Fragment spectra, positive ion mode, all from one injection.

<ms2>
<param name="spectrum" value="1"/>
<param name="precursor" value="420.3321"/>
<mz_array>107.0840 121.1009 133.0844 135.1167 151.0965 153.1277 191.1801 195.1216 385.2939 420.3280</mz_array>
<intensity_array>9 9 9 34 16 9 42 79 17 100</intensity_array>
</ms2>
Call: Tentative formulas, best first: C22H46NO6+, score 0.73. The first would be C22H42O6 as [M+NH4]+. Assuming C22H46NO6+: main product ions: 385.2939 C22H41O5+, 195.1216 C8H19O5+, 191.1801 C14H23+, 153.1277 C10H17O+, 151.0965 C6H15O4+, 135.1167 C10H15+, 121.1009 C9H13+. Observed at 0.8 min.

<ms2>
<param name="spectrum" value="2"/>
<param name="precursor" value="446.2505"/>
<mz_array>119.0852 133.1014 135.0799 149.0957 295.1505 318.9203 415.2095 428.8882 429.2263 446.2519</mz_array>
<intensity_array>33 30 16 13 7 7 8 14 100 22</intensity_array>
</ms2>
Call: Tentative composition C25H36NO6+. A better scan would help confirm this. Observed at 0.8 min.
Ranked candidates for C25H32O6 [M+NH4]+: Cc1ccc(C2OC(C(O)CO)C3OC(c4ccc(C)c(C)c4)OC(C)C3O2)cc1C (6%); Cc1ccc(C2OC3COC(c4ccc(C(C)C)cc4)OC3C(C(O)CO)O2)cc1C (4%); other (90%)
Peak formulas, by exact mass: 119.0852 C9H11+; 133.1014 C10H13+; 135.0799 C9H11O+; 149.0957 C10H13O+; 415.2095 C24H31O6+; 429.2263 C25H33O6+; 446.2519 C25H36NO6+ (precursor)

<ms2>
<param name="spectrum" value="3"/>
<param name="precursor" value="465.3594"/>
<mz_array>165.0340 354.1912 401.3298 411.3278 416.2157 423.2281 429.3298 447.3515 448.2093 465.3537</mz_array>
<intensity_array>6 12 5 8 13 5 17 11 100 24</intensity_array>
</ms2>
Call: Tentative composition C28H49O5+. A better scan would help confirm this. Some main peaks are unassigned, so the spectrum may be mixed. Observed at 0.8 min.

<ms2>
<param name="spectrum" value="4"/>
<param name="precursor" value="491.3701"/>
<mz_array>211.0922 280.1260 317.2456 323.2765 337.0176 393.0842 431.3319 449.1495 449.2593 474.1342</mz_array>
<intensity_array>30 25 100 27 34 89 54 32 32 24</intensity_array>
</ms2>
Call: Tentative composition C30H51O5+. Observed at 0.8 min.

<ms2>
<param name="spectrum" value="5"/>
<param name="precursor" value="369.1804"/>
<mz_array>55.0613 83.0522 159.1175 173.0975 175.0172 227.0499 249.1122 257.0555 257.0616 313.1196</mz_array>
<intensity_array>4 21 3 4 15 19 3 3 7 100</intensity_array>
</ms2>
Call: Mass differences fit C4H8 to 313.1196. Tentative formulas, best first: C21H25N2O4+, score 0.41. Observed at 0.8 min.

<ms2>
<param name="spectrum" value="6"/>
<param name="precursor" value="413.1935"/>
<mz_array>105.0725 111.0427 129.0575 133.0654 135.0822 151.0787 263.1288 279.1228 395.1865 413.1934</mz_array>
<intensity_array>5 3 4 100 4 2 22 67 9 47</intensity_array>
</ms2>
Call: C24H29O6+; most likely C24H28O6 as [M+H]+. No structure assigned. Observed at 0.8 min.
Peak formulas, by exact mass: 133.0654 C9H9O+; 263.1288 C15H19O4+; 279.1228 C15H19O5+; 395.1865 C24H27O5+; 413.1934 C24H29O6+ (precursor)

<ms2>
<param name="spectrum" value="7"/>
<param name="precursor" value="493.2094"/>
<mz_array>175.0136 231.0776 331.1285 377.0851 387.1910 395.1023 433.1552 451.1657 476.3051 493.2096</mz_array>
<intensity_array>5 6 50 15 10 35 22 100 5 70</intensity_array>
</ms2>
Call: Tentative composition C22H39O8P2+. Another ion of the same compound would help confirm this. Observed at 0.9 min.
Peak formulas, by exact mass: 231.0776 C10H16O4P+; 395.1023 C15H25O8P2+; 433.1552 C19H31O7P2+; 451.1657 C19H33O8P2+; 493.2096 C22H39O8P2+ (precursor)

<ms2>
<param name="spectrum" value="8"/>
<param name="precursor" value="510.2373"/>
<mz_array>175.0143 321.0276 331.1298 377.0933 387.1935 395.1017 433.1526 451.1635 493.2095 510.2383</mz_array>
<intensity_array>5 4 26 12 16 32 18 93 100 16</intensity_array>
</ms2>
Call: C22H42NO8P2+; most likely C22H38O8P2 as [M+NH4]+. No structure assigned. A better scan would help confirm this. Observed at 0.9 min.
Peak formulas, by exact mass: 395.1017 C15H25O8P2+; 433.1526 C19H31O7P2+; 451.1635 C19H33O8P2+; 493.2095 C22H39O8P2+; 510.2383 C22H42NO8P2+ (precursor)

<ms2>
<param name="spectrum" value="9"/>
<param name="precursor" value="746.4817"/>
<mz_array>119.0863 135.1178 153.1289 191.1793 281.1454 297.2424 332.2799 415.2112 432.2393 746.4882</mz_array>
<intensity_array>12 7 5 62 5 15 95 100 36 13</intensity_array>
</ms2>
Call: Low-mass fragments fit 135.1178 C10H15+, 119.0863 C9H11+. Tentative formulas, best first: C42H68NO10+, score 0.15. Observed at 0.9 min.

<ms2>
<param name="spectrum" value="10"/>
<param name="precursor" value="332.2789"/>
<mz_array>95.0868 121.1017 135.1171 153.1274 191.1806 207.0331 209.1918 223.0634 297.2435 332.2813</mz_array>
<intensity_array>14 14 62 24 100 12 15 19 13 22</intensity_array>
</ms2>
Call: C18H38NO4+; most likely C18H34O4 as [M+NH4]+. No structure assigned. Observed at 0.9 min.

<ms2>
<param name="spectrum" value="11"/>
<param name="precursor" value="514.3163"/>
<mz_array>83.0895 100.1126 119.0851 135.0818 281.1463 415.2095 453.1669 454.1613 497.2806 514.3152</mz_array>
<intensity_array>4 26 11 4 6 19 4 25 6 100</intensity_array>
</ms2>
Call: Low-mass fragments fit 135.0818 C9H11O+, 119.0851 C9H11+, 100.1126 C6H14N+. Observed at 0.9 min.

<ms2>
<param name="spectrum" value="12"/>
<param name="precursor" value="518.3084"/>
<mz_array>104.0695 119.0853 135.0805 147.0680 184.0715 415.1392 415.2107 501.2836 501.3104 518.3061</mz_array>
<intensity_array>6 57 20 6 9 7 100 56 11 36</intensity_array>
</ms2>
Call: Mass differences fit NH3 to 501.2836. Low-mass fragments fit 119.0853 C9H11+, 104.0695 C4H10NO2+. Observed at 0.9 min.

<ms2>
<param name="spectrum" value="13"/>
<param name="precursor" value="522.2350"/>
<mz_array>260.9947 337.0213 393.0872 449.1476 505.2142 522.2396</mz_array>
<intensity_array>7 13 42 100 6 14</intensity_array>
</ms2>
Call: Tentative formulas, best first: C23H40NO10S+, score 0.30. Observed at 0.9 min.

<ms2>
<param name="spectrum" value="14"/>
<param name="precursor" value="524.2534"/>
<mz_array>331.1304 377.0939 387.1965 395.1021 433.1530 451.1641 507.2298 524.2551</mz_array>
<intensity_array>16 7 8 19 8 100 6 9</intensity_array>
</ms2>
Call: Unassigned. Observed at 0.9 min.

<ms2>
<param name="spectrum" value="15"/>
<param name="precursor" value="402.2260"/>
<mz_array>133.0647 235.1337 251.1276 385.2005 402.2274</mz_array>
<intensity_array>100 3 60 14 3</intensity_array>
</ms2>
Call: Tentative composition C23H32NO5+. Observed at 0.9 min.
Peak formulas, by exact mass: 133.0647 C9H9O+; 251.1276 C14H19O4+; 385.2005 C23H29O5+; 402.2274 C23H32NO5+ (precursor)

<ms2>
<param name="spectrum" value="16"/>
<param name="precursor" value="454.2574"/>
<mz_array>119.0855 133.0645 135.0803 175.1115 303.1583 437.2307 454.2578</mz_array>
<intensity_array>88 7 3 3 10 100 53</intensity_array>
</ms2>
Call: Tentative composition C27H36NO5+. Observed at 0.9 min.
Peak formulas, by exact mass: 119.0855 C9H11+; 133.0645 C9H9O+; 303.1583 C18H23O4+; 437.2307 C27H33O5+; 454.2578 C27H36NO5+ (precursor)

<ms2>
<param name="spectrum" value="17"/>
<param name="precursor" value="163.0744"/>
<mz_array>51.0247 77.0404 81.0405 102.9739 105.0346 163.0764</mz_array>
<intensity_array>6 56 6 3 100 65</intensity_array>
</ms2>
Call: Tentative composition C10H11O2+. Possibly formed in the source. Observed at 1.0 min.
Peak formulas, by exact mass: 105.0346 C7H5O+; 163.0764 C10H11O2+ (precursor)

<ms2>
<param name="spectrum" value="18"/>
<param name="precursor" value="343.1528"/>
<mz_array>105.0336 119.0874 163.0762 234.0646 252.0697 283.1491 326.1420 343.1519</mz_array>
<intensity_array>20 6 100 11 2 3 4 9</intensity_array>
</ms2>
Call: Tentatively Di(propylene glycol) dibenzoate, CC(COCC(C)OC(=O)c1ccccc1)OC(=O)c1ccccc1 (C20H22O5, [M+H]+). A better scan would help confirm this. Observed at 1.0 min.
Ranked candidates for C20H22O5 [M+H]+: Di(propylene glycol) dibenzoate, CC(COCC(C)OC(=O)c1ccccc1)OC(=O)c1ccccc1 (57%); 2-(2-benzoyloxypropoxy)propyl benzoate, CC(COC(=O)c1ccccc1)OCC(C)OC(=O)c1ccccc1 (10%); 3-(3-benzoyloxypropoxy)propyl benzoate, O=C(OCCCOCCCOC(=O)c1ccccc1)c1ccccc1 (9%); 2-(1-benzoyloxypropan-2-yloxy)propyl benzoate, CC(COC(=O)c1ccccc1)OC(C)COC(=O)c1ccccc1 (8%); other (16%)
Peak formulas, by exact mass: 105.0336 C7H5O+; 163.0762 C10H11O2+; 343.1519 C20H23O5+ (precursor)

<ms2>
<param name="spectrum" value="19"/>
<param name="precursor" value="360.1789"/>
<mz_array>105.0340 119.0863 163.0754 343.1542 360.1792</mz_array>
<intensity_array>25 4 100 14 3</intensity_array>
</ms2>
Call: Tentatively Di(propylene glycol) dibenzoate, CC(COCC(C)OC(=O)c1ccccc1)OC(=O)c1ccccc1 or a related isomer (C20H22O5, [M+NH4]+). Observed at 1.0 min.
Ranked candidates for C20H22O5 [M+NH4]+: Di(propylene glycol) dibenzoate, CC(COCC(C)OC(=O)c1ccccc1)OC(=O)c1ccccc1 (40%); 3-(3-benzoyloxypropoxy)propyl benzoate, O=C(OCCCOCCCOC(=O)c1ccccc1)c1ccccc1 (8%); 2-(2-benzoyloxypropoxy)propyl benzoate, CC(COC(=O)c1ccccc1)OCC(C)OC(=O)c1ccccc1 (4%); 2-(1-benzoyloxypropan-2-yloxy)propyl benzoate, CC(COC(=O)c1ccccc1)OC(C)COC(=O)c1ccccc1 (3%); other (45%)
Peak formulas, by exact mass: 105.0340 C7H5O+; 119.0863 C9H11+; 163.0754 C10H11O2+; 343.1542 C20H23O5+; 360.1792 C20H26NO5+ (precursor)

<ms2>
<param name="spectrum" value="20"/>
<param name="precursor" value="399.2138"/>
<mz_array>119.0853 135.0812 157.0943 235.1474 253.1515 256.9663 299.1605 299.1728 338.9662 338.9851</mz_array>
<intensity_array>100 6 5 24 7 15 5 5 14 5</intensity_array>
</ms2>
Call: Low-mass fragments fit 135.0812 C9H11O+, 119.0853 C9H11+. Observed at 1.0 min.

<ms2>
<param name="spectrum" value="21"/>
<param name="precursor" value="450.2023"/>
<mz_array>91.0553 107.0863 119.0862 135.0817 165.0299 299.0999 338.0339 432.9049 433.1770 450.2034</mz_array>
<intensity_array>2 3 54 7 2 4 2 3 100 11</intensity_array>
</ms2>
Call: Mass differences fit NH3 to 433.1770. Tentative formulas, best first: C25H28N3O5+, score 0.51; C22H32N3O5S+, score 0.18; C20H33N3NaO5S+, score 0.15. Assuming C25H28N3O5+: main product ions: 433.1770 C25H25N2O5+, 135.0817 C9H11O+, 119.0862 C9H11+. Observed at 1.0 min.

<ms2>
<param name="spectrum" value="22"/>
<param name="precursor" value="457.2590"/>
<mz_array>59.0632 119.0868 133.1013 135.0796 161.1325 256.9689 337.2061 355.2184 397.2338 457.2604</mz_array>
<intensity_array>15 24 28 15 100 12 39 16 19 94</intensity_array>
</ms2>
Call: Tentative composition C27H37O6+. Another ion of the same compound would help confirm this. Observed at 1.0 min.
Peak formulas, by exact mass: 119.0868 C9H11+; 133.1013 C10H13+; 135.0796 C9H11O+; 161.1325 C12H17+; 457.2604 C27H37O6+ (precursor)

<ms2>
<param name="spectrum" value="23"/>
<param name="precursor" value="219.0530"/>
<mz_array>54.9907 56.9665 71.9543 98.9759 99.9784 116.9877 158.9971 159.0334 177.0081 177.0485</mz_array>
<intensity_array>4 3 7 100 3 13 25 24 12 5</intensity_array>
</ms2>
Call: Likely metal adduct ion. Observed at 1.1 min.

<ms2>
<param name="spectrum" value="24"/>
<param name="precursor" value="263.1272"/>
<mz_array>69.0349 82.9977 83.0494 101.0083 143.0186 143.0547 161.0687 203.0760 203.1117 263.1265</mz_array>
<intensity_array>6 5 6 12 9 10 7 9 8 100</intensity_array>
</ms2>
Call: Tentative composition C15H19O4+. A better scan would help confirm this. Observed at 1.1 min.

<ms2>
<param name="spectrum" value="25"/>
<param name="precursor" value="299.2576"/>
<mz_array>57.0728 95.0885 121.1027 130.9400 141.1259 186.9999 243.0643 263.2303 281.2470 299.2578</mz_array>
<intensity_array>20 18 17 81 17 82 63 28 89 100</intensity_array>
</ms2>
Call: Ion formula C18H35O3+; adduct and structure open. A better scan would help confirm this. Some main peaks are unassigned, so the spectrum may be mixed. Observed at 1.1 min.

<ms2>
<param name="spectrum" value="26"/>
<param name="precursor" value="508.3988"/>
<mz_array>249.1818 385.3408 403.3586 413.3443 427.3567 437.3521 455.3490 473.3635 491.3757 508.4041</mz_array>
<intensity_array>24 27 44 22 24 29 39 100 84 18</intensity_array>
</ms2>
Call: Tentative composition C30H54NO5+. Observed at 1.1 min.
Peak formulas, by exact mass: 403.3586 C27H47O2+; 413.3443 C28H45O2+; 427.3567 C29H47O2+; 437.3521 C26H47NO4+•; 455.3490 C30H47O3+; 473.3635 C30H49O4+; 491.3757 C30H51O5+; 508.4041 C30H54NO5+ (precursor)

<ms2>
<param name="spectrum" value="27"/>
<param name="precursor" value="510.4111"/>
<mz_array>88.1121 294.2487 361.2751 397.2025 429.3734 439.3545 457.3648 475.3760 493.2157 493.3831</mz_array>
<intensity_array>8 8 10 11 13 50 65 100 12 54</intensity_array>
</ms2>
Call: Tentative composition C30H56NO5+. A better scan would help confirm this. Observed at 1.1 min.
Ranked candidates for C30H52O5 [M+NH4]+: CC(CCC(O)C(C)(C)O)C1CCC2(C)C3=C(CC(O)C12C)C1(C)CC(O)C(O)C(C)(C)C1CC3 (16%); other (84%)
Peak formulas, by exact mass: 88.1121 C5H14N+; 429.3734 C29H49O2+; 439.3545 C30H47O2+; 457.3648 C30H49O3+; 475.3760 C30H51O4+

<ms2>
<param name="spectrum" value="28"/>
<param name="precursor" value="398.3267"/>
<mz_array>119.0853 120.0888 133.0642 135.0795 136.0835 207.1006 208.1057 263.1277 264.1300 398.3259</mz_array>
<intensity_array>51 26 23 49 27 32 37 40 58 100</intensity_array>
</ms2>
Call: Tentative composition C23H44NO4+. Observed at 1.2 min.

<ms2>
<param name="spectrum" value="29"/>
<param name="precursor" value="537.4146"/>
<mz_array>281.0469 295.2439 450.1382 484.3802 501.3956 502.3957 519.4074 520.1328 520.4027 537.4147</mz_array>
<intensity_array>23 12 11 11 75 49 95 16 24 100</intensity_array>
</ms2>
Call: Mass differences fit H2O to 519.4074, 2 H2O to 501.3956. Observed at 1.2 min.

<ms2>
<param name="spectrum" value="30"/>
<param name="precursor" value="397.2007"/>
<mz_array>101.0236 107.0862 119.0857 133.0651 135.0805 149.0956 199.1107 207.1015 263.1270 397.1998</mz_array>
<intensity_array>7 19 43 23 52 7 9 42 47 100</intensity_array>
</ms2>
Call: Tentative composition C24H29O5+. Observed at 1.2 min.
Ranked candidates for C24H30O6 [M+H-H2O]+: Dimethyldibenzylidene sorbitol, Cc1ccc(C2OC3COC(c4ccc(C)c(C)c4)OC3C(C(O)CO)O2)cc1C (10%); Cc1cc(C)cc(C2OC3COC(c4cc(C)cc(C)c4)OC3C(C(O)CO)O2)c1 (3%); other (87%)
Peak formulas, by exact mass: 101.0236 C4H5O3+; 107.0862 C8H11+; 119.0857 C9H11+; 133.0651 C9H9O+; 135.0805 C9H11O+; 149.0956 C10H13O+; 199.1107 C14H15O+; 207.1015 C12H15O3+; 263.1270 C15H19O4+; 397.1998 C24H29O5+ (precursor)

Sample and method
Organism or sample type: Homo sapiens
Sample: material: plasma; time: visit 4; clinical group: metabolic syndrome
Dataset: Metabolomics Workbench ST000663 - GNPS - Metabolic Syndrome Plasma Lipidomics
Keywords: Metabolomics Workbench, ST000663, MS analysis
